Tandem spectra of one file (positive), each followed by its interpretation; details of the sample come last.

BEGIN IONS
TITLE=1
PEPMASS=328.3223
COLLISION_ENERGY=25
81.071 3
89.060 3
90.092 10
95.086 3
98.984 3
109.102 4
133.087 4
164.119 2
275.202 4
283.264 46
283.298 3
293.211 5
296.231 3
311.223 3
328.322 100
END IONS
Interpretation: Ion formula C20H42NO2+; adduct and structure open. tR 1118 s.

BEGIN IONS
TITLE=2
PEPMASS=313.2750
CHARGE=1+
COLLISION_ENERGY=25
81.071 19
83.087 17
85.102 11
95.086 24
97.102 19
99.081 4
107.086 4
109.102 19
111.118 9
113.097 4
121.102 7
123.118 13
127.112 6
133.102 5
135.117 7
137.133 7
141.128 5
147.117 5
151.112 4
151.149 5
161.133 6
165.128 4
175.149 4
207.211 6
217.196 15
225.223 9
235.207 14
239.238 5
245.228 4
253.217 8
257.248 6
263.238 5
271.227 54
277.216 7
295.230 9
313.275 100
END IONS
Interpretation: Ion formula C19H37O3+; adduct and structure open. (p = 0.99). tR 1118 s.
Fragment ions: 81.071 C6H9+; 83.087 C6H11+; 85.102 C6H13+; 95.086 C7H11+; 97.102 C7H13+; 99.081 C6H11O+; 107.086 C8H11+; 109.102 C8H13+; 111.118 C8H15+; 113.097 C7H13O+; 121.102 C9H13+; 123.118 C9H15+; 127.112 C8H15O+; 133.102 C10H13+; 135.117 C10H15+; 137.133 C10H17+; 141.128 C9H17O+; 147.117 C11H15+; 151.112 C10H15O+; 151.149 C11H19+; 161.133 C12H17+; 165.128 C11H17O+; 217.196 C16H25+ (C3H12O3 lost); 225.223 C15H29O+ (C4H8O2 lost); 235.207 C16H27O+ (C3H10O2 lost); 245.228 C18H29+ (CH8O3 lost); 313.275 C19H37O3+ precursor

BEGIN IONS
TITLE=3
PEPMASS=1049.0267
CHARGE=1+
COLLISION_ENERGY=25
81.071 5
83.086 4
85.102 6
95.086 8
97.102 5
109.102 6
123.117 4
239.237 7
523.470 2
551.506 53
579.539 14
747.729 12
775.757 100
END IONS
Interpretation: Ion formula probably C67H134NO6+. tR 1119 s.

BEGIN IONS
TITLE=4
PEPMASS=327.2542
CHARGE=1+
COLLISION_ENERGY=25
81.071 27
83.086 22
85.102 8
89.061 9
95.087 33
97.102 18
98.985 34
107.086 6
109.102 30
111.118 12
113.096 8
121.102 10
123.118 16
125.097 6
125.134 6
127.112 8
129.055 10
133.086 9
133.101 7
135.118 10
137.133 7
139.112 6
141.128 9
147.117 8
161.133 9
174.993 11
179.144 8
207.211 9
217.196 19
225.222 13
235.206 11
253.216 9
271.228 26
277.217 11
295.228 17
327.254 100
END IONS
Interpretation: Ion formula C19H35O4+; adduct and structure open. A better scan would help confirm this. (p = 0.95). tR 1120 s.
Fragment ions: 81.071 C6H9+; 83.086 C6H11+; 85.102 C6H13+; 95.087 C7H11+; 97.102 C7H13+; 107.086 C8H11+; 109.102 C8H13+; 111.118 C8H15+; 113.096 C7H13O+; 121.102 C9H13+; 123.118 C9H15+; 125.097 C8H13O+; 125.134 C9H17+; 127.112 C8H15O+; 129.055 C6H9O3+; 135.118 C10H15+; 137.133 C10H17+; 139.112 C9H15O+; 141.128 C9H17O+; 147.117 C11H15+; 161.133 C12H17+; 179.144 C12H19O+; 295.228 C18H31O3+ (CH4O lost); 327.254 C19H35O4+ precursor

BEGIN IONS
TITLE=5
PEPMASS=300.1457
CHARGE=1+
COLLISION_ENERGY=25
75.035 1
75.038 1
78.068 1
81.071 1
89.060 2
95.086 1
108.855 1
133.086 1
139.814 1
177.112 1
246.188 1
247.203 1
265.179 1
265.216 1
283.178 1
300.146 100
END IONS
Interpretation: Ion formula probably C14H22NO6+. The call may need more than this one scan. tR 1122 s.

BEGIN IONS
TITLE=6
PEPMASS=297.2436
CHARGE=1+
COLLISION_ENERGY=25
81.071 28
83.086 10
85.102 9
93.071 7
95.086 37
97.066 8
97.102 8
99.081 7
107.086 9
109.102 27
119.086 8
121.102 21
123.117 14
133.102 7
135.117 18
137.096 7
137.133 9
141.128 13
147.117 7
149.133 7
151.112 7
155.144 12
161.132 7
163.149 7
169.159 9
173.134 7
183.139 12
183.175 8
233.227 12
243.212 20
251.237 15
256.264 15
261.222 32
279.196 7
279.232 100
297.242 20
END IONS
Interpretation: Ion formula C18H33O3+; adduct and structure open. (p = 1.00). tR 1127 s.
Fragment ions: 81.071 C6H9+; 83.086 C6H11+; 85.102 C6H13+; 93.071 C7H9+; 95.086 C7H11+; 97.066 C6H9O+; 97.102 C7H13+; 99.081 C6H11O+; 107.086 C8H11+; 109.102 C8H13+; 119.086 C9H11+; 121.102 C9H13+; 123.117 C9H15+; 133.102 C10H13+; 135.117 C10H15+; 137.133 C10H17+; 141.128 C9H17O+; 147.117 C11H15+; 155.144 C10H19O+; 163.149 C12H19+; 183.139 C11H19O2+; 243.212 C18H27+ (3 H2O lost); 297.242 C18H33O3+ precursor

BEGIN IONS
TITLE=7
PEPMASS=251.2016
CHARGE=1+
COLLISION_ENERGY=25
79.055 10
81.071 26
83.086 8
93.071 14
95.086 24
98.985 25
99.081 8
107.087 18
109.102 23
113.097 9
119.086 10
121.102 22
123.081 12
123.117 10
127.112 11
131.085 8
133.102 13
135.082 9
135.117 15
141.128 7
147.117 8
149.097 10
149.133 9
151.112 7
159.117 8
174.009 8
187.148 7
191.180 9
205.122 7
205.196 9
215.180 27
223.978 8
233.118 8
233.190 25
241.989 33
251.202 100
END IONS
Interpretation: Ion formula C16H27O2+; adduct and structure open. (p = 1.00). tR 1128 s.
Fragment ions: 79.055 C6H7+; 81.071 C6H9+; 83.086 C6H11+; 93.071 C7H9+; 95.086 C7H11+; 99.081 C6H11O+; 107.087 C8H11+; 109.102 C8H13+; 113.097 C7H13O+; 119.086 C9H11+; 121.102 C9H13+; 123.081 C8H11O+; 123.117 C9H15+; 127.112 C8H15O+; 133.102 C10H13+; 135.082 C9H11O+; 135.117 C10H15+; 141.128 C9H17O+; 149.097 C10H13O+; 149.133 C11H17+; 205.196 C15H25+ (CH2O2 lost); 215.180 C16H23+ (2 H2O lost); 251.202 C16H27O2+ precursor

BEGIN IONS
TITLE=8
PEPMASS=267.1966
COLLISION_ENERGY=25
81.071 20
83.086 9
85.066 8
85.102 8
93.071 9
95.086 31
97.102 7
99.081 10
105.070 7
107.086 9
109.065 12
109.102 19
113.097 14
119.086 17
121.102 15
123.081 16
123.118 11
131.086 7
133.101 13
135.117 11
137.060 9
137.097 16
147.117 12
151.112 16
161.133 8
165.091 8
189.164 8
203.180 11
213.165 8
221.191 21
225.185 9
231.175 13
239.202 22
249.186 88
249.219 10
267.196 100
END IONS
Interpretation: Ion formula C16H27O3+; adduct and structure open. (p = 1.00). tR 1129 s.
Fragment ions: 81.071 C6H9+; 83.086 C6H11+; 85.066 C5H9O+; 85.102 C6H13+; 93.071 C7H9+; 95.086 C7H11+; 97.102 C7H13+; 99.081 C6H11O+; 105.070 C8H9+; 107.086 C8H11+; 109.065 C7H9O+; 109.102 C8H13+; 113.097 C7H13O+; 119.086 C9H11+; 121.102 C9H13+; 123.081 C8H11O+; 123.118 C9H15+; 131.086 C10H11+; 133.101 C10H13+; 135.117 C10H15+; 137.060 C8H9O2+; 137.097 C9H13O+; 147.117 C11H15+; 151.112 C10H15O+; 161.133 C12H17+; 213.165 C16H21+ (3 H2O lost); 221.191 C15H25O+ (CH2O2 lost); 239.202 C15H27O2+ (CO lost); 267.196 C16H27O3+ precursor

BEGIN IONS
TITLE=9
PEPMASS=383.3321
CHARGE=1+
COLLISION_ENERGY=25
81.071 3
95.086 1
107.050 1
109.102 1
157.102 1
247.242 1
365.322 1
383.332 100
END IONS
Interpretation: Precursor loses H2O to 365.322. Fragments with one fitting formula: 157.102 C12H13+, 109.102 C8H13+, 95.086 C7H11+, 81.071 C6H9+. Formula: undetermined. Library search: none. tR 1129 s.

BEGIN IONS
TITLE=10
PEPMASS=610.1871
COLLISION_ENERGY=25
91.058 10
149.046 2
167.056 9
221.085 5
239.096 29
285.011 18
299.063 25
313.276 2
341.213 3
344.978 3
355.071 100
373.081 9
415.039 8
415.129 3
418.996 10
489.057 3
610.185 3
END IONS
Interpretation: Likely siloxane background ion. (p = 0.95). tR 1129 s.

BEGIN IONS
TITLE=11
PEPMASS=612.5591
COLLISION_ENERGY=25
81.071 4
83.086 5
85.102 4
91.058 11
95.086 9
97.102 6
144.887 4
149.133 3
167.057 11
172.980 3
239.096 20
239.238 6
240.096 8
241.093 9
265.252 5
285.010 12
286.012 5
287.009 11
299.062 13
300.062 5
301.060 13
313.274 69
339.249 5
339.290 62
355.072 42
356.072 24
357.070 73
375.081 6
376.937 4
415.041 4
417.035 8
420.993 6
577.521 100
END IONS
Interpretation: Ion formula C37H74NO5+; adduct and structure open. tR 1130 s.

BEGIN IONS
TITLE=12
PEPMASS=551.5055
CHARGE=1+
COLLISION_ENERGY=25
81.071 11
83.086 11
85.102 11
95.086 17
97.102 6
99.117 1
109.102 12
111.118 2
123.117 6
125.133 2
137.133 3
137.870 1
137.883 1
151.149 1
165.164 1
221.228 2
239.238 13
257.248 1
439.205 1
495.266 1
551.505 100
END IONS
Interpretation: Ion formula C35H67O4+; adduct and structure open. (p = 1.00). tR 1132 s.
Fragment ions: 81.071 C6H9+; 83.086 C6H11+; 85.102 C6H13+; 95.086 C7H11+; 97.102 C7H13+; 99.117 C7H15+; 109.102 C8H13+; 111.118 C8H15+; 123.117 C9H15+; 125.133 C9H17+; 137.133 C10H17+; 151.149 C11H19+; 165.164 C12H21+; 221.228 C16H29+; 551.505 C35H67O4+ precursor

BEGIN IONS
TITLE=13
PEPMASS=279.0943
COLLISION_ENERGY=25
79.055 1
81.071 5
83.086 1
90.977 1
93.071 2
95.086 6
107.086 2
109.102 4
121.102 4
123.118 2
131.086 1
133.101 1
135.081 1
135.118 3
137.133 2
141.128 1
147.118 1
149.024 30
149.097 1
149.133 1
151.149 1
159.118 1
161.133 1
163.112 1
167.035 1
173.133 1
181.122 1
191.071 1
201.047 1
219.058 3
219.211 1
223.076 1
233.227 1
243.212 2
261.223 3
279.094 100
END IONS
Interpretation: Ion formula probably C18H16OP+. The spectrum may be mixed. tR 1132 s.

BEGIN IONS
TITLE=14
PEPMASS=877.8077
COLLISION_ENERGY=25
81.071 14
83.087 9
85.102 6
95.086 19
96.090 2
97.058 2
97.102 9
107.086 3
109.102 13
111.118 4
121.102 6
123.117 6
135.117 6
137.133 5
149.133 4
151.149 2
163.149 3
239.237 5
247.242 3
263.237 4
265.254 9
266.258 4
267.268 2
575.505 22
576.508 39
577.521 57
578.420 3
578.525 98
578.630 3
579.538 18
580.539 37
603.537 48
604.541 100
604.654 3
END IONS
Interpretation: Ion formula C55H106NO6+; adduct and structure open. The selected precursor is its M+1 isotope peak. tR 1133 s.

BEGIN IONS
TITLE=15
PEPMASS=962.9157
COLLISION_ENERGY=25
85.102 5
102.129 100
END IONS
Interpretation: Ion formula probably C61H120NO6+. (p = 0.68). tR 1138 s.
Fragment ions: 85.102 C6H13+

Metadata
Organism: Mus musculus
Instrument: Thermo Q Exactive Plus Orbitrap
Time: 16 weeks
Genotype: wild type
Treatment: normal diet
Material: liver
Method: positive mode, reversed phase C18
Project: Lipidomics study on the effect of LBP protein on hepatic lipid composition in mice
